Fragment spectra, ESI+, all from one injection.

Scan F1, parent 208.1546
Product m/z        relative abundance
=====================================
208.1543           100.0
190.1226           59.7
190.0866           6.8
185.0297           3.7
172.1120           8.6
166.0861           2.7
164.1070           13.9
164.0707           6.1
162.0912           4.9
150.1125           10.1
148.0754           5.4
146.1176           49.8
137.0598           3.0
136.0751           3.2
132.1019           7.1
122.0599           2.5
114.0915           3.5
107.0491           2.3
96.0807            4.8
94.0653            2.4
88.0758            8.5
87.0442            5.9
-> Best ion formula, uncertain: C9H22NO4+. This spectrum alone may not be enough to confirm it. It comes off at 0.4 min.

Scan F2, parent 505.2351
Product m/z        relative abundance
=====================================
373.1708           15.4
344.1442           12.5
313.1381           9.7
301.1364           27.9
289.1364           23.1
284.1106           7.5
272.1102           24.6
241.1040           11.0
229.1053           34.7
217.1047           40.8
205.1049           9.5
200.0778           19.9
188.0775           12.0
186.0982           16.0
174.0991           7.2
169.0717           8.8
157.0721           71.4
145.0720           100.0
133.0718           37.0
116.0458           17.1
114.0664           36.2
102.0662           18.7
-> By mass alone: 169.0717 C6H9N4O2+, 114.0664 C4H8N3O+, 102.0662 C3H8N3O+. It comes off at 0.6 min.

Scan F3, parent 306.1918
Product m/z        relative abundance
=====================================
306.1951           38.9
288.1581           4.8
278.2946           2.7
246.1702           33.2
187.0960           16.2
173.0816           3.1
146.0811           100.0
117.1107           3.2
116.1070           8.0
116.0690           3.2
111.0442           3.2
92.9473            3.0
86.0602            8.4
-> C14H28NO6+; most likely C14H27NO6 as [M+H]+. No structure assigned. It comes off at 1.0 min.
Annotated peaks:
m/z 246.1702 C12H24NO4+ (loss of C2H4O2)
m/z 187.0960 C9H15O4+ (loss of C5H13NO2)
m/z 146.0811 C6H12NO3+ (loss of C8H16O3)
m/z 116.1070 C6H14NO+ (loss of C8H14O5)
m/z 86.0602 C4H8NO+

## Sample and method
Source given for the study: Homo sapiens
Acquired on: Q Exactive
Material: surface swab
Setting: house
Extract: ethanol
Dataset: Homechem LCMS data
